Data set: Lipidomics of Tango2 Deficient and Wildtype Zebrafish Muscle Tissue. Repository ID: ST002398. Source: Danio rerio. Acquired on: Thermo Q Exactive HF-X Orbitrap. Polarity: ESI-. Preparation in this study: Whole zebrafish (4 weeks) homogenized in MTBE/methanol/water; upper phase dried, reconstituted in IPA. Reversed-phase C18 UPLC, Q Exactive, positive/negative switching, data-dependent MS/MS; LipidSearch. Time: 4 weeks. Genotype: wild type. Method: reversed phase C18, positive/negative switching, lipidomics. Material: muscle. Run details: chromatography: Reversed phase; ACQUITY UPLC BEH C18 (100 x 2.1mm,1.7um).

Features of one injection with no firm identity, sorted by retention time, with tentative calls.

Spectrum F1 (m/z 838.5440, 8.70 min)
59.0129 11
60.9285 11
78.9580 21
168.0427 14 C8H8O4-•
224.0699 13 C7H15NO5P-
253.2178 11 C16H29O2-
259.2444 10 C19H31-
283.2441 14 C21H31-
301.2184 17 C20H29O2-
303.2336 100 C20H31O2-
327.2345 21 C22H31O2-
329.2491 11 C22H33O2-
376.6609 4
385.3090 5
487.0069 4
538.4277 5
701.6547 6
Ion C49H77NO8P-, likely [M-H]- of C49H78NO8P; structure open. Class: Glycerophospholipids. Confidence 0.93.
Chance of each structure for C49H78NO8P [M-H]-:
- CCC=CCC=CCC=CCC=CCC=CCC=CCCC(=O)OC(COC(=O)CCCCCCC=CCC=CCC=CCC=CCC)COP(=O)(O)OCCN(C)C 0.20
- CCC=CCC=CCC=CCC=CCC=CCC=CCCC(=O)OCC(COP(=O)(O)OCCN(C)C)OC(=O)CCCCCCC=CCC=CCC=CCC=CCC 0.18
- other 0.62

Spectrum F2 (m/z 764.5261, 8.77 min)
60.9290 5
78.9581 8
168.0428 6
224.0700 4 C7H15NO5P-
253.2189 7 C16H29O2-
277.2179 76 C18H29O2-
279.2334 100 C18H31O2-
303.2338 5 C20H31O2-
701.4232 2
Ion C43H75NO8P-, likely [M-H]- of C43H76NO8P; structure open. Class: Glycerophospholipids. Confidence 0.94.
Chance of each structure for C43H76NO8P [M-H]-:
- CCC=CCC=CCC=CCCCCCCCC(=O)OCC(COP(=O)(O)OCCN(C)C)OC(=O)CCCCCCCC=CCC=CCCCCC 0.30
- other 0.70

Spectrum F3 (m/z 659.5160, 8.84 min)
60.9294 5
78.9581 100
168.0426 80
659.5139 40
Best ion formula, uncertain: C36H72N2O6P-.

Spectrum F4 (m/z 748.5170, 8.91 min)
56.8980 7
60.9268 21
78.9581 14
174.1774 7
175.1887 7
199.1714 18 C12H23O2-
227.2020 100 C14H27O2-
253.2177 73 C16H29O2-
281.2507 12 C18H33O2-
301.2188 23 C20H29O2-
303.2343 8 C20H31O2-
552.9316 8
622.6420 7
701.3403 15
Probably PC 30:1, C38H74NO8P, as [M+HCOO]-. This scan alone may not settle the call. Confidence 0.78.

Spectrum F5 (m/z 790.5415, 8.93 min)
59.0127 3
60.9279 2
60.9312 4
78.9582 10
168.0429 10 C4H11NO4P-
224.0697 6 C7H15NO5P-
253.2163 3
255.2344 2
277.2178 32 C18H29O2-
277.2502 3
279.2334 100 C18H31O2-
303.2335 45 C20H31O2-
305.2496 41 C20H33O2-
528.3096 3
Ion C45H77NO8P-, likely [M-H]- of C45H78NO8P; structure open. Class: Glycerophospholipids. Confidence 0.78.
Chance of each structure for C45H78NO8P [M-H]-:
- PE-NMe2(18:3(9Z,12Z,15Z)/20:3(8Z,11Z,14Z)), CCC=CCC=CCC=CCCCCCCCC(=O)OCC(COP(=O)(O)OCCN(C)C)OC(=O)CCCCCCC=CCC=CCC=CCCCCC 0.29
- PE-NMe2(20:4(8Z,11Z,14Z,17Z)/18:2(9Z,12Z)), CCC=CCC=CCC=CCC=CCCCCCCC(=O)OCC(COP(=O)(O)OCCN(C)C)OC(=O)CCCCCCCC=CCC=CCCCCC 0.23
- other 0.48

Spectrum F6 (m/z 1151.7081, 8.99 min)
83.0130 7
87.0079 54
89.0237 9
101.0234 7
113.0238 9
124.0072 5
126.0554 11
138.0553 7
142.0508 13 C6H8NO3-
154.0494 5
192.0647 4
290.0888 100 C11H16NO8-
290.1242 8
702.6781 11 C46H88NO3-
780.6006 5 C45H82NO9-
907.6293 6 C50H87N2O12-
952.2725 5
1107.7069 5
Ion C57H103N2O21-, likely [M-H]- of C57H104N2O21; structure open. Class: Sphingolipids. Confidence 0.93.
Chance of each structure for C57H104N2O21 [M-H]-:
- GM3 d18:1/16:0, CCCCCCCCCCCCCC=CC(O)C(COC1OC(CO)C(OC2OC(CO)C(O)C(OC3(C(=O)O)CC(O)C(NC(C)=O)C(C(O)C(O)CO)O3)C2O)C(O)C1O)NC(=O)CCCCCCCCCCCCCCC 0.30
- GM3 d20:1/14:0, CCCCCCCCCCCCCCCC=CC(O)C(COC1OC(CO)C(OC2OC(CO)C(O)C(OC3(C(=O)O)CC(O)C(NC(C)=O)C(C(O)C(O)CO)O3)C2O)C(O)C1O)NC(=O)CCCCCCCCCCCCC 0.10
- CCCCCCCCCCCCCCC=CC(O)C(COC1OC(CO)C(OC2OC(CO)C(O)C(OC3(C(=O)O)CC(O)C(NC(C)=O)C(C(O)C(O)CO)O3)C2O)C(O)C1O)NC(=O)CCCCCCCCCCCCCC 0.03
- CCCCCCCCCC=CC(O)C(COC1OC(CO)C(OC2OC(CO)C(O)C(OC3(C(=O)O)CC(O)C(NC(C)=O)C(C(O)C(O)CO)O3)C2O)C(O)C1O)NC(=O)CCCCCCCCCCCCCCCCCCC 0.03
- other 0.54

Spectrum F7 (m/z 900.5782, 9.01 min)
70.9760 5
78.9580 16
107.8656 5
135.0617 5
138.9615 5
152.9944 5
168.0427 10 C8H8O4-•
224.0686 8
268.2313 5
283.2435 14 C21H31-
303.2341 21 C20H31O2-
305.2495 100 C20H33O2-
327.2334 40 C22H31O2-
329.2495 10 C22H33O2-
403.3722 5
500.3571 5 C34H46NO2-
530.8557 5
543.9919 5
701.8580 8
874.7451 6
Best ion formula, uncertain: C51H83NO10P-. Confidence 0.66.

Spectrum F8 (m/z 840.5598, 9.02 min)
60.9294 8
60.9323 6
78.9582 21
123.1166 6
168.0425 12 C8H8O4-•
224.0698 8 C7H15NO5P-
279.2342 6 C18H31O2-
283.2444 14 C21H31-
298.6724 6
303.2344 31 C20H31O2-
305.2495 100 C20H33O2-
327.2317 24 C15H36O5P-
329.2509 9 C22H33O2-
331.2679 7
702.3102 8
Ion C49H79NO8P-, likely [M-H]- of C49H80NO8P; structure open. Class: Glycerophospholipids. Confidence 0.93.
Chance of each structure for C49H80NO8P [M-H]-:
- CCC=CCC=CCC=CCC=CCC=CCC=CCCC(=O)OC(COC(=O)CCCCCCC=CCC=CCC=CCCCCC)COP(=O)(O)OCCN(C)C 0.19
- CCC=CCC=CCC=CCC=CCC=CCC=CCCC(=O)OCC(COP(=O)(O)OCCN(C)C)OC(=O)CCCCCCC=CCC=CCC=CCCCCC 0.16
- other 0.65
